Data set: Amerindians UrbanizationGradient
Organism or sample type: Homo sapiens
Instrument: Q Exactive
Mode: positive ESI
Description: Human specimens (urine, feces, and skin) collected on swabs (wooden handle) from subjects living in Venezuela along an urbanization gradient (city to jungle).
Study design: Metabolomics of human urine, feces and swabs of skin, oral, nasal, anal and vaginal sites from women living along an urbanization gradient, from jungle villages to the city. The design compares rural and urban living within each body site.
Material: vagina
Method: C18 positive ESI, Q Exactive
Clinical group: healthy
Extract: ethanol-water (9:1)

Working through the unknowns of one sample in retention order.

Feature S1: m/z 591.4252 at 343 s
57.0705 14
69.0703 15
71.0859 18
81.0702 124 C6H9+
85.0286 20
85.1013 12
93.0701 14
95.0857 28
97.1014 15
107.0493 22
107.0856 15
109.1014 17
121.1012 13
123.1169 10
133.1013 12
135.1168 15
157.1014 26
163.1484 11
393.3521 12
411.3627 999 C29H47O+
412.3661 106
429.3731 57 C29H49O2+
Interpretation: [M+H]+ of C35H58O7; a weak lead is CCC(CCC(C)C1CCC2C3C(=O)C=C4CC(OC5OC(CO)C(O)C(O)C5O)CCC4(C)C3CCC12C)C(C)C or something close to it. Class: Steroids and steroid derivatives.
Chance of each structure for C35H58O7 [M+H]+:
  CCC(CCC(C)C1CCC2C3C(=O)C=C4CC(OC5OC(CO)C(O)C(O)C5O)CCC4(C)C3CCC12C)C(C)C 0.67
  something else 0.33

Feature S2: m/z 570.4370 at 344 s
57.0705 150 C4H9+
69.0702 147 C5H9+
81.0701 532 C6H9+
83.0857 178 C6H11+
93.0700 150 C7H9+
95.0856 309 C7H11+
97.1015 182 C7H13+
99.0442 229 C5H7O2+
101.0598 169 C5H9O2+
107.0856 177 C8H11+
109.0649 135 C7H9O+
109.1013 275 C8H13+
121.1014 187
125.0598 131 C7H9O2+
133.1012 146
149.0964 215 C10H13O+
163.1122 218 C11H15O+
167.1069 344 C10H15O2+
191.1067 304 C12H15O2+
209.1175 999 C12H17O3+
227.1280 165 C12H19O4+
535.4020 368 C32H55O6+ (H2O + NH3 lost)
Interpretation: Best ion formula, uncertain: C32H60NO7+. This ion alone may not settle the call.

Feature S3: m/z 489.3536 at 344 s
57.0704 108 C4H9+
67.0546 47 C5H7+
69.0702 63 C5H9+
71.0860 50 C5H11+
81.0701 87 C6H9+
83.0858 76 C6H11+
95.0857 115 C7H11+
107.0858 56 C8H11+
109.1014 90 C8H13+
111.0804 58 C7H11O+
121.1013 63
127.1118 69 C8H15O+
135.1170 45 C10H15+
201.1486 200 C11H21O3+
339.2687 115 C24H35O+
341.2848 65 C24H37O+
383.3311 112 C27H43O+
411.3264 271 C28H43O2+ (C2H6O3 lost)
453.3591 82
471.3471 999 C30H47O4+ (H2O lost)
472.3516 95
489.3543 75 C30H49O5+ precursor
Interpretation: Best ion formula, uncertain: C30H49O5+.

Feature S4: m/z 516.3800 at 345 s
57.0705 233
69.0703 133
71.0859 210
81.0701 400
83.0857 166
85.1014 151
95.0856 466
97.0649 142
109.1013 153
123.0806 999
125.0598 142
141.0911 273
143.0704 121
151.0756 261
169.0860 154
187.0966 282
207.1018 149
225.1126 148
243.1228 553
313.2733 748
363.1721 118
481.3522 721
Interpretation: Low-mass fragments fit 109.1013 C8H13+, 95.0856 C7H11+, 85.1014 C6H13+, 83.0857 C6H11+, 81.0701 C6H9+, 71.0859 C5H11+, 69.0703 C5H9+, 57.0705 C4H9+. No formula scored well. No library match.

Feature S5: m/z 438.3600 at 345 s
57.0704 285 C4H9+
69.0703 322 C5H9+
71.0859 280 C5H11+
81.0701 469 C6H9+
83.0858 287 C6H11+
85.1014 185 C6H13+
95.0857 555 C7H11+
97.1014 263 C7H13+
99.0442 273 C5H7O2+
107.0857 199 C8H11+
109.1013 371 C8H13+
121.1013 311
123.1169 233 C9H15+
135.1169 226 C10H15+
149.1328 175 C11H17+
181.1225 194 C11H17O2+
221.1540 235 C14H21O2+
235.1696 313 C15H23O2+
375.3264 927 C25H43O2+ (CH5NO2 lost)
385.3106 999 C26H41O2+ (2 H2O + NH3 lost)
403.3208 683 C26H43O3+ (H2O + NH3 lost)
421.3396 271
Interpretation: C26H48NO4+; most likely C26H44O4 as [M+NH4]+. No structure assigned. This scan alone may not settle the call.

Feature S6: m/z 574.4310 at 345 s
57.0705 180 C4H9+
67.0546 96 C5H7+
71.0859 163 C5H11+
81.0701 165 C6H9+
83.0857 104 C6H11+
85.1013 105 C6H13+
95.0857 188 C7H11+
109.1014 160 C8H13+
111.0442 159 C6H7O2+
121.1013 238
135.1170 142 C10H15+
139.1118 112 C9H15O+
153.1276 115 C10H17O+
163.1120 314 C11H15O+
181.1225 300 C11H17O2+
191.1068 273 C12H15O2+
227.1281 404 C12H19O4+
245.1385 293 C12H21O5+
283.1538 469 C15H23O5+
301.1642 386 C15H25O6+
313.2733 999 C19H37O3+
539.3948 512 C31H55O7+ (H2O + NH3 lost)
Interpretation: Best ion formula, uncertain: C31H60NO8+.

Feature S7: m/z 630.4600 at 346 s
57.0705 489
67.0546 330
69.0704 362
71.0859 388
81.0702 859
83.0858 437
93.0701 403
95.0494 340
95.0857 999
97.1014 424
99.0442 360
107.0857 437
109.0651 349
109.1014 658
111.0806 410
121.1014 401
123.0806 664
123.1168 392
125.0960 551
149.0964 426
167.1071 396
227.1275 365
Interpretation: Low-mass fragments fit 123.1168 C9H15+, 109.1014 C8H13+, 107.0857 C8H11+, 97.1014 C7H13+, 95.0857 C7H11+, 93.0701 C7H9+, 83.0858 C6H11+, 81.0702 C6H9+, 71.0859 C5H11+, 69.0704 C5H9+, 67.0546 C5H7+, 57.0705 C4H9+. Candidate ion formulas, none certain: C34H64NO9+ (100% of fragment height). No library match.

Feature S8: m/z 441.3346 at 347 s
57.0704 30 C4H9+
69.0703 39 C5H9+
81.0701 59 C6H9+
83.0858 50 C6H11+
87.0443 40 C4H7O2+
95.0857 81 C7H11+
107.0857 40 C8H11+
109.1014 58 C8H13+
121.1013 51
123.1169 35 C9H15+
133.1013 28
135.1170 32 C10H15+
147.0806 33 C10H11O+
161.0964 48 C11H13O+
229.1591 38 C16H21O+
325.2528 38 C23H33O+
339.2688 93 C24H35O+
367.3002 172 C26H39O+ (C3H6O2 lost)
399.3263 32 C27H43O2+ (C2H2O lost)
405.3151 48 C29H41O+ (2 H2O lost)
423.3258 83 C29H43O2+ (H2O lost)
441.3365 999 C29H45O3+ precursor
Interpretation: The ion is C29H45O3+. Class: Prenol lipids. This scan alone may not settle the call.

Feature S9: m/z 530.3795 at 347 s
57.0705 581 C4H9+
69.0703 479 C5H9+
71.0859 385 C5H11+
81.0702 710 C6H9+
83.0858 639 C6H11+
95.0493 459 C6H7O+
95.0857 984 C7H11+
97.0650 425 C6H9O+
97.1014 472 C7H13+
99.0443 555 C5H7O2+
109.1013 663 C8H13+
119.0857 619 C9H11+
121.1015 393
125.0599 446 C7H9O2+
125.0962 446
137.0963 932 C9H13O+
165.0914 888 C10H13O2+
183.1017 378 C10H15O3+
189.1123 380 C9H17O4+
239.1282 588 C13H19O4+
313.2736 993 C19H37O3+
495.3687 999
Interpretation: Best ion formula, uncertain: C30H53NNaO5+. This ion alone may not settle the call.

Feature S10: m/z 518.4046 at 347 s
55.0548 87 C4H7+
57.0705 226 C4H9+
67.0547 110 C5H7+
69.0703 73 C5H9+
71.0859 197 C5H11+
81.0702 156 C6H9+
83.0858 200 C6H11+
85.1014 145 C6H13+
95.0857 193 C7H11+
97.1014 494 C7H13+
107.0857 119 C8H11+
109.1014 116 C8H13+
123.0807 76
123.1169 61 C9H15+
125.0963 635
171.1017 151 C9H15O3+
189.1124 487 C9H17O4+
227.1282 999 C12H19O4+
245.1386 498 C12H21O5+
313.2733 598 C19H37O3+
314.2771 84
483.3683 654 C28H51O6+ (H2O + NH3 lost)
Interpretation: Best ion formula, uncertain: C28H56NO7+.

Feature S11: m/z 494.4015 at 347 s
57.0704 163 C4H9+
69.0703 126 C5H9+
71.0859 146 C5H11+
81.0702 226 C6H9+
83.0857 152 C6H11+
89.0598 95
93.0700 145 C7H9+
95.0856 286 C7H11+
107.0856 105 C8H11+
109.1013 270 C8H13+
111.0442 92 C6H7O2+
119.0856 100 C9H11+
121.1014 97
127.1118 233 C8H15O+
133.1013 153
135.1169 94 C10H15+
143.1068 579 C8H15O2+
171.1384 189 C10H19O2+
283.2630 999
413.3419 93
441.3370 130
459.3429 103
Interpretation: Best ion formula, uncertain: C26H56NO7+.

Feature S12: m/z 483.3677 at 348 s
55.0548 229 C4H7+
57.0704 439 C4H9+
67.0547 189 C5H7+
69.0703 178 C5H9+
71.0859 360 C5H11+
79.0545 93 C6H7+
81.0701 397 C6H9+
83.0858 418 C6H11+
85.1014 257 C6H13+
93.0700 98 C7H9+
95.0856 462 C7H11+
97.1013 924 C7H13+
107.0856 207 C8H11+
109.1013 272 C8H13+
123.1169 109 C9H15+
125.0962 947
135.0806 100 C9H11O+
171.1018 110 C9H15O3+
189.1123 668 C9H17O4+
227.1279 293 C12H19O4+
239.2369 92 C16H31O+
483.3685 999 C28H51O6+ precursor
Interpretation: Best ion formula, uncertain: C28H51O6+. May be an in-source fragment.

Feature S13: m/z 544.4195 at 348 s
55.0548 117 C4H7+
67.0547 128 C5H7+
69.0703 148 C5H9+
81.0702 274 C6H9+
83.0858 210 C6H11+
95.0493 318 C6H7O+
95.0856 237 C7H11+
97.1013 381 C7H13+
99.0442 111 C5H7O2+
107.0856 154 C8H11+
109.0650 115 C7H9O+
109.1014 143 C8H13+
111.0806 128 C7H11O+
121.1013 121
125.0962 484
153.0912 178 C9H13O2+
189.1123 457 C9H17O4+
207.1017 135 C12H15O3+
227.1282 999 C12H19O4+
245.1385 478 C12H21O5+
339.2899 505 C21H39O3+
509.3842 547 C30H53O6+ (H2O + NH3 lost)
Interpretation: Best ion formula, uncertain: C30H58NO7+.

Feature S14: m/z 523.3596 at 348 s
57.0705 101 C4H9+
69.0703 73 C5H9+
71.0858 97 C5H11+
81.0702 174 C6H9+
83.0857 81 C6H11+
85.1013 48 C6H13+
89.0600 77
93.0702 96 C7H9+
95.0492 62 C6H7O+
95.0857 163 C7H11+
97.1013 57 C7H13+
107.0855 84 C8H11+
109.1014 108 C8H13+
111.0806 50 C7H11O+
119.0861 63 C9H11+
121.1013 87
133.1013 59
135.1169 49 C10H15+
149.0966 53 C10H13O+
149.1328 54 C11H17+
211.0942 67 C9H16NaO4+
523.3598 999 C28H52NaO7+ precursor
Interpretation: Best ion formula, uncertain: C28H52NaO7+.

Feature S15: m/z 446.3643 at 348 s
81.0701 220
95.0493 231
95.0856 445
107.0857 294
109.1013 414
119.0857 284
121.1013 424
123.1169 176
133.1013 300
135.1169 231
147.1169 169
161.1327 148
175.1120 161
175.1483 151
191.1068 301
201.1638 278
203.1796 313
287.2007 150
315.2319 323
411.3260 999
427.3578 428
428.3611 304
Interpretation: Neutral losses: H2O + NH3 to 411.3260. Low-mass fragments fit 161.1327 C12H17+, 147.1169 C11H15+, 135.1169 C10H15+, 123.1169 C9H15+, 119.0857 C9H11+, 109.1013 C8H13+, 107.0857 C8H11+, 95.0856 C7H11+, 81.0701 C6H9+. No formula scored well. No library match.
